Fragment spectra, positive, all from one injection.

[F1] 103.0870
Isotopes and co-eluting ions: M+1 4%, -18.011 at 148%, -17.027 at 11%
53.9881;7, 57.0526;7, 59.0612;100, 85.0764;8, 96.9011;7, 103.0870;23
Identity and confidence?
Best ion formula, uncertain: C4H11N2O+. Confidence 0.72. Elutes at 24.3 min. Energy setting: 50.
Annotated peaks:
- m/z 59.0612 C2H7N2+ loss of C2H4O
- m/z 85.0764 C4H9N2+ loss of H2O
- m/z 103.0870 C4H11N2O+ (precursor)

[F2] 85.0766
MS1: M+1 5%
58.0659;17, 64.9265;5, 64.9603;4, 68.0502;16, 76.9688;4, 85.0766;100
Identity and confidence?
Mass differences fit NH3 to 68.0502, HCN to 58.0659. Elutes at 24.3 min. Energy setting: 50.

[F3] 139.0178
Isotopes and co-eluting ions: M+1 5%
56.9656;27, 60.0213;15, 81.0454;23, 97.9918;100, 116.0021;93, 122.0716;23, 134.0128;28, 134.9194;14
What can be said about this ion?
No confident match or formula. Elutes at 24.4 min. Energy setting: 50.

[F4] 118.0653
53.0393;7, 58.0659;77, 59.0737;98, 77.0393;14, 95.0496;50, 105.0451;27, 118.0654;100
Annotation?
Ion formula C8H8N+; adduct and structure open. The spectrum may be mixed. Elutes at 24.8 min. Energy setting: 50.

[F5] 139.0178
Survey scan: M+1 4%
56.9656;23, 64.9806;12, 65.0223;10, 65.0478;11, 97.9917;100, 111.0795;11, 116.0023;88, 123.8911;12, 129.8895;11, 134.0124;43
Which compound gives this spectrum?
Reads as calcium adduct ion (CaC4H7N2O+). Confidence 0.59. Elutes at 24.9 min. Energy setting: 50.

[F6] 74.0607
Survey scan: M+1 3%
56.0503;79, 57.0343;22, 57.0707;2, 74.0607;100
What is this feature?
Best ion formula, uncertain: C3H8NO+. Confidence 0.89. Elutes at 24.9 min. Energy setting: 50.
Annotated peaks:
- m/z 56.0503 C3H6N+ loss of H2O
- m/z 57.0343 C3H5O+ loss of NH3
- m/z 74.0607 C3H8NO+ (precursor)
Structure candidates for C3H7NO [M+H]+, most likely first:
- 2-aminoprop-2-en-1-ol, C=C(N)CO: 0.15
- N-Methylacetamide, CNC(C)=O: 0.11
- Propanamide, CCC(N)=O: 0.09
- 3-aminoprop-2-en-1-ol, NC=CCO: 0.08
- Aminoacetone, CC(=O)CN: 0.07
- none of these: 0.50

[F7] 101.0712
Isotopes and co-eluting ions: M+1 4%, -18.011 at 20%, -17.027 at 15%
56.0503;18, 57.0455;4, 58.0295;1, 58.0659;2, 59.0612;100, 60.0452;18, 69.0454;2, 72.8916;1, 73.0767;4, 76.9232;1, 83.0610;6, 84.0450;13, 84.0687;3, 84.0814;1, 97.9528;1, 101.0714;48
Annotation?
C4H9N2O+; most likely C4H8N2O as [M+H]+. No structure assigned. Confidence 0.78. Elutes at 25.0 min. Energy setting: 50.
Annotated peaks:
- m/z 56.0503 C3H6N+ loss of CH3NO
- m/z 59.0612 C2H7N2+ loss of C2H2O
- m/z 60.0452 C2H6NO+ loss of C2H3N
- m/z 73.0767 C3H9N2+ loss of CO
- m/z 83.0610 C4H7N2+ loss of H2O
- m/z 84.0450 C4H6NO+ loss of NH3
- m/z 101.0714 C4H9N2O+ (precursor)

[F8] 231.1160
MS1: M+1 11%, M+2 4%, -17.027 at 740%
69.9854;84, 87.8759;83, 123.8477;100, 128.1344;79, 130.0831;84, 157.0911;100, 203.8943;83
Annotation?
Best ion formula, uncertain: C10H19N2O2S+. This scan alone may not settle the call. Some main peaks are unassigned, so the spectrum may be mixed. Elutes at 25.0 min. Energy setting: 50.

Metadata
Acquired on: Q Exactive
Sample metadata: method: HILIC positive mode; run type: pooled QC; material: Bacterial cells; chromatography: HILIC; SeQuant ZIC- pHILIC (150 x 2.1mm,5um)
Study: Homarine catabolism: Ruegeria pomeroyi DSS-3 comparative metabolomics under homarine and glucose supported growth
Accession: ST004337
